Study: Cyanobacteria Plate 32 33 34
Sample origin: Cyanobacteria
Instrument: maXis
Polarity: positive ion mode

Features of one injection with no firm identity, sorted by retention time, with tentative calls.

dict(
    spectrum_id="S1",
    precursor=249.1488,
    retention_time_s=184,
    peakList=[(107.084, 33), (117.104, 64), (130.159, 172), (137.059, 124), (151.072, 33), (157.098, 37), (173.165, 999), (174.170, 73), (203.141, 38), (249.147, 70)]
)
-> The ion is C15H21O3+. A better scan would help confirm this. Some main peaks are unassigned, so the spectrum may be mixed.

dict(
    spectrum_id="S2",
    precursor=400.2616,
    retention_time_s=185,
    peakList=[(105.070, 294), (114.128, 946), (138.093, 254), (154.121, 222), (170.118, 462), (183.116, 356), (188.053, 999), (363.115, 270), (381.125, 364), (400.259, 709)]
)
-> Low-mass fragments fit 114.128 C7H16N+, 105.070 C8H9+. Formula: undetermined. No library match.

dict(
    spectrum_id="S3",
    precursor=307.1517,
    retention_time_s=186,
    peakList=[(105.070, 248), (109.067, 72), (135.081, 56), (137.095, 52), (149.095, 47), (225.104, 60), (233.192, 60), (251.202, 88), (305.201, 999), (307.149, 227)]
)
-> The ion is C15H24NaO5+. A better scan would help confirm this. Some main peaks are unassigned, so the spectrum may be mixed.

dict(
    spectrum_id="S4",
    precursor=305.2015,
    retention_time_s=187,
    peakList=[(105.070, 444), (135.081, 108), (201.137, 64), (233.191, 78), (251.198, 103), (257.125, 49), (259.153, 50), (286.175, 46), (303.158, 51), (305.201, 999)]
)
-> Ion C21H25N2+, likely [M+H]+ of C21H24N2; structure open.

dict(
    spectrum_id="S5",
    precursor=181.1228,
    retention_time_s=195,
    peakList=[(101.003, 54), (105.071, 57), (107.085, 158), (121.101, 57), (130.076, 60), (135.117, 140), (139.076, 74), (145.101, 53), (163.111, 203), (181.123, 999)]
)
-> Mass differences fit H2O to 163.111, C3H6 to 139.076, CH2O2 to 135.117, C2H4O2 to 121.101. Likely Dihydroactinidiolide, CC1(C)CCCC2(C)OC(=O)C=C12 (C11H16O2, [M+H]+).
Possible structures for C11H16O2 [M+H]+ (probability): Dihydroactinidiolide, CC1(C)CCCC2(C)OC(=O)C=C12: 0.72; 3,6,6-trimethyl-4,5,7,7a-tetrahydro-1-benzofuran-2-one, CC1=C2CCC(C)(C)CC2OC1=O: 0.06; 3,4-dimethyl-1-oxaspiro[4.5]dec-3-en-2-one, CC1=C(C)C2(CCCCC2)OC1=O: 0.05; other: 0.17

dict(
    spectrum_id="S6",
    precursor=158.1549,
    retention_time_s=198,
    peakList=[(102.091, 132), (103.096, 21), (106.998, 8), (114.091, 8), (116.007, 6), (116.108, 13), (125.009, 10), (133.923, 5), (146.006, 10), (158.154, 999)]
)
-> Mass differences fit C4H8 to 102.091. Ion C9H20NO+, likely [M+H]+ of C9H19NO; structure open. A better scan would help confirm this.

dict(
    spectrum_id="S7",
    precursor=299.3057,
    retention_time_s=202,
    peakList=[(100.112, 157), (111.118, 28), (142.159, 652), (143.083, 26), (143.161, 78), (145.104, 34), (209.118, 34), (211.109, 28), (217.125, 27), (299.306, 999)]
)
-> Low-mass fragments fit 142.159 C9H20N+, 100.112 C6H14N+. Formula candidates: C18H39N2O+, score 0.50. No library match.

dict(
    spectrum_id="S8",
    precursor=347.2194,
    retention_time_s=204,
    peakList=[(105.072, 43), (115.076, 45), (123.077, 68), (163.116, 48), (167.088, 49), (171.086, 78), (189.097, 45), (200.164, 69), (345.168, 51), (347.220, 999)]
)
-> Ion formula probably C21H31O4+. A better scan would help confirm this.

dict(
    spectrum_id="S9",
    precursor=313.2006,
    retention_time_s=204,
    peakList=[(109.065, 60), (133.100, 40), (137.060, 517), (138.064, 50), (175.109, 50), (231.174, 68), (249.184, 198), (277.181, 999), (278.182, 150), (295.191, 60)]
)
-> Mass differences fit CH2O2 + H2O to 249.184. Ion C17H29O5+, likely [M+H]+ of C17H28O5; structure open.
Possible structures for C17H28O5 [M+H]+ (probability): 11-(2-hydroxy-3,4-dimethyl-5-oxofuran-2-yl)undecanoic acid, CC1=C(C)C(O)(CCCCCCCCCCC(=O)O)OC1=O: 0.45; other: 0.55

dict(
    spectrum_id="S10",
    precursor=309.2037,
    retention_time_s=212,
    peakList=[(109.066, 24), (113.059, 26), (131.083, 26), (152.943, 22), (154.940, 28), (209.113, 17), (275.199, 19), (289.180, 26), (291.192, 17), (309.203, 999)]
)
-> Mass differences fit H2O to 291.192. Ion formula probably C16H30NaO4+. A better scan would help confirm this.

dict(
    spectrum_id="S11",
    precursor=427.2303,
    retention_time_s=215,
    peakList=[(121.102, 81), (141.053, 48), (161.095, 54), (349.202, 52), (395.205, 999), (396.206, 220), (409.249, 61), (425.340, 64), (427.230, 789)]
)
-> Mass differences fit CH4O to 395.205. Ion formula probably C20H36NaO8+.

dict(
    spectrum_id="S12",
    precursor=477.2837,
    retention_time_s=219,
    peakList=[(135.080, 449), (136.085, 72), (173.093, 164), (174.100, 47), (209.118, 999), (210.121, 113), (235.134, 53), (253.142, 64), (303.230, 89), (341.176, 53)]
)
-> Likely CCCCOCCOCC(O)COc1ccc(C(C)(C)c2ccc(OCC(O)CO)cc2)cc1 (C27H40O7, [M+H]+). Likely class: Benzene and substituted derivatives.
Possible structures for C27H40O7 [M+H]+ (probability): CCCCOCCOCC(O)COc1ccc(C(C)(C)c2ccc(OCC(O)CO)cc2)cc1: 0.72; other: 0.28

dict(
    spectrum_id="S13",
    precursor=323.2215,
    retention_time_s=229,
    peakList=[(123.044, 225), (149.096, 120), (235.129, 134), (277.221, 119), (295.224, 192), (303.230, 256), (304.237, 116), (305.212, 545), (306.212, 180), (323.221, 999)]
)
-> The ion is C19H31O4+.

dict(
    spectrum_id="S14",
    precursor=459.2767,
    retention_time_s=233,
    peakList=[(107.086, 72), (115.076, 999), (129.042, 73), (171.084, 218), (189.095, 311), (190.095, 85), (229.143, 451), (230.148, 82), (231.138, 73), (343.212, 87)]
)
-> Low-mass fragments fit 115.076 C6H11O2+, 107.086 C8H11+. Formula: undetermined. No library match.

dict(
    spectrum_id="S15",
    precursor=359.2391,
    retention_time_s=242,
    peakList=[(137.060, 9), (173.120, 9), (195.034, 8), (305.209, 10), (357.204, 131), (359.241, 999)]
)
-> Ion formula probably C17H36NaO6+. Another ion of the same compound would help confirm this.

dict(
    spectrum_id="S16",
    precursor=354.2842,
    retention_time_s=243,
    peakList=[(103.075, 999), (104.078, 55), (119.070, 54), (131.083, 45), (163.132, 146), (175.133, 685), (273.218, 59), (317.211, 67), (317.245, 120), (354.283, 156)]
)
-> Tentatively CCCCOCCOCCOCOCCOCCOCCCC (C17H36O6, [M+NH4]+). Likely class: Organooxygen compounds.
Possible structures for C17H36O6 [M+NH4]+ (probability): CCCCOCCOCCOCOCCOCCOCCCC: 0.50; CC(C)COCCOCCOCOCCOCCOCC(C)C: 0.08; other: 0.42

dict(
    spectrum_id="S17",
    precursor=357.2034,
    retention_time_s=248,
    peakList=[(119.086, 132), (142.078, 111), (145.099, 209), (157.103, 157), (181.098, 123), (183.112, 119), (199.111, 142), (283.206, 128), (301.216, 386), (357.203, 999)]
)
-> Ion formula probably C20H30NaO4+.

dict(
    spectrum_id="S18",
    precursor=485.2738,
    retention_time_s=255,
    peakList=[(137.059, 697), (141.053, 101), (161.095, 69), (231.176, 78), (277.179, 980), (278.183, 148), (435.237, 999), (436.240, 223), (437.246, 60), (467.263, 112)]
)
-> Mass differences fit H2O to 467.263. Ion formula probably C25H41O9+. Another ion of the same compound would help confirm this.

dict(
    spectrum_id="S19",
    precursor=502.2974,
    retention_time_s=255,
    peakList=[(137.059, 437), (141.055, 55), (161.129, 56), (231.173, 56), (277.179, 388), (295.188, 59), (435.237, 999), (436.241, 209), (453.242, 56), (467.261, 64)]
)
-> Ion C25H44NO9+, likely [M+NH4]+ of C25H40O9; structure open.

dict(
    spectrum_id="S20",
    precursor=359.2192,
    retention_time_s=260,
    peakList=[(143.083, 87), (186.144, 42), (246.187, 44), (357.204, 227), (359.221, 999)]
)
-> Ion formula probably C20H32NaO4+.

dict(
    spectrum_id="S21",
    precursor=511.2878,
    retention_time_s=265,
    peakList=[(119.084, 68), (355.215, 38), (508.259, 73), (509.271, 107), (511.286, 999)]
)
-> Ion formula probably C25H44NaO9+. Another ion of the same compound would help confirm this.

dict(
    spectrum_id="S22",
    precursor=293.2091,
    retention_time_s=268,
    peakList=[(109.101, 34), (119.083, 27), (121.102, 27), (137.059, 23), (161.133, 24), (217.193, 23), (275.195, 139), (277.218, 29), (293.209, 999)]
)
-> Ion formula probably C16H30NaO3+.

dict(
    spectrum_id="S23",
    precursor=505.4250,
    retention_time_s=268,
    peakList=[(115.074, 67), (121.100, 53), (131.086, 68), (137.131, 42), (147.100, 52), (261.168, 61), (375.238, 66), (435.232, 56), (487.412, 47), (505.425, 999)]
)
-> Mass differences fit H2O to 487.412. Ion formula probably C32H57O4+. A better scan would help confirm this.

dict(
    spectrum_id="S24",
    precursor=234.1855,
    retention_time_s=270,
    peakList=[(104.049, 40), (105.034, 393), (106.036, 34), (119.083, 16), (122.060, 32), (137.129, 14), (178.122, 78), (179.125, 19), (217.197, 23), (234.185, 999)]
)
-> Mass differences fit C4H8 to 178.122. Tentatively N,N-dibutylbenzamide, CCCCN(CCCC)C(=O)c1ccccc1 (C15H23NO, [M+H]+). Likely class: Benzene and substituted derivatives.
Possible structures for C15H23NO [M+H]+ (probability): N,N-dibutylbenzamide, CCCCN(CCCC)C(=O)c1ccccc1: 0.50; other: 0.50

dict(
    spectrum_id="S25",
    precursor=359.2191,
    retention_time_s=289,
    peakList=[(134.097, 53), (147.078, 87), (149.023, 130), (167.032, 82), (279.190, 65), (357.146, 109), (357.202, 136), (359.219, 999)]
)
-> Ion formula probably C20H32NaO4+.

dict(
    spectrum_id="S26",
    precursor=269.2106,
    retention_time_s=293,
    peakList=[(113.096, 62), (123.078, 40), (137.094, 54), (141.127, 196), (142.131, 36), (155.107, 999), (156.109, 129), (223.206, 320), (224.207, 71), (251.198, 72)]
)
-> Mass differences fit CH2O2 to 223.206. Ion formula probably C16H29O3+. A better scan would help confirm this.

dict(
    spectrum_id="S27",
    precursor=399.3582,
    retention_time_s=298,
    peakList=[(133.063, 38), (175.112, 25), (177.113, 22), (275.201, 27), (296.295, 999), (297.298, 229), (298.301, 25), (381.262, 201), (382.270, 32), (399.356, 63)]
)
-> Likely pendecamaine, CCCCCCCCCCCCCCCC(=O)NCCC[N+](C)(C)CC(=O)[O-] or a close isomer (C23H46N2O3, [M+H]+). A better scan would help confirm this.
Possible structures for C23H46N2O3 [M+H]+ (probability): pendecamaine, CCCCCCCCCCCCCCCC(=O)NCCC[N+](C)(C)CC(=O)[O-]: 0.76; other: 0.24

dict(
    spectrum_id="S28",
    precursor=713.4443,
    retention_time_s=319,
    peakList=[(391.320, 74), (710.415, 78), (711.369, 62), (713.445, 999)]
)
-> Ion formula probably C36H66NaO12+. Another ion of the same compound would help confirm this.

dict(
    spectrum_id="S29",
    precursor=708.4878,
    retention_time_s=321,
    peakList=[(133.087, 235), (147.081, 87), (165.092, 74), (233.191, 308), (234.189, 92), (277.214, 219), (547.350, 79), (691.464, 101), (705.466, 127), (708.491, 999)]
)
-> Ion C36H70NO12+, likely [M+NH4]+ of C36H66O12; structure open.
Possible structures for C36H66O12 [M+NH4]+ (probability): CCCCCCCCc1ccc(OCCOCCOCCOCCOCCOCCOCCOCCOCCOCCOCCO)cc1: 0.48; Octoxynol-11, CC(C)(C)CC(C)(C)c1ccc(OCCOCCOCCOCCOCCOCCOCCOCCOCCOCCOCCO)cc1: 0.16; other: 0.36

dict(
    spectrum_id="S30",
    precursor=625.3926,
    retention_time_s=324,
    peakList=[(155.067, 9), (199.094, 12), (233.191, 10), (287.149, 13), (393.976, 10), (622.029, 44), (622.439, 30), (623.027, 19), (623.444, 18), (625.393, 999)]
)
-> Ion formula probably C32H58NaO10+.

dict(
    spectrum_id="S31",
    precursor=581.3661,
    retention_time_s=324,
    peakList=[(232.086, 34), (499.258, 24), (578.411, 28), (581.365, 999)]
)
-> The ion is C30H54NaO9+. Another ion of the same compound would help confirm this.

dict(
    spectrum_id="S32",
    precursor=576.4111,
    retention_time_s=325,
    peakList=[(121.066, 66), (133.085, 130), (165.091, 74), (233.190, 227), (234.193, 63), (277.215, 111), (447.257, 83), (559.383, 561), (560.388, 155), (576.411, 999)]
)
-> Mass differences fit NH3 to 559.383. Likely Anapoe-X-114, CC(C)(C)CC(C)(C)c1ccc(OCCOCCOCCOCCOCCOCCOCCOCCO)cc1 (C30H54O9, [M+NH4]+). Likely class: Benzene and substituted derivatives.
Possible structures for C30H54O9 [M+NH4]+ (probability): Anapoe-X-114, CC(C)(C)CC(C)(C)c1ccc(OCCOCCOCCOCCOCCOCCOCCOCCO)cc1: 0.73; CCCCCCCCc1ccc(OCCOCCOCCOCCOCCOCCOCCOCCO)cc1: 0.04; other: 0.23

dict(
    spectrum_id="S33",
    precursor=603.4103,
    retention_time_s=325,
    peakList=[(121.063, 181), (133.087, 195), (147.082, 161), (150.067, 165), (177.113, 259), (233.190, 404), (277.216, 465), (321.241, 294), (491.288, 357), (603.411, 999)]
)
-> Low-mass fragments fit 133.087 C6H13O3+. Possible markers: 133.087 (polyethylene glycol unit). Formula: undetermined. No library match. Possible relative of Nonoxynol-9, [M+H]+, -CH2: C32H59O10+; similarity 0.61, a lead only.

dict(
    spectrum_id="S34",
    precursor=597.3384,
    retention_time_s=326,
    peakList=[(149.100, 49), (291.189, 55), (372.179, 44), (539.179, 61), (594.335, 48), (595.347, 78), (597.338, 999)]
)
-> Ion formula probably C30H54KO9+. Another ion of the same compound would help confirm this.
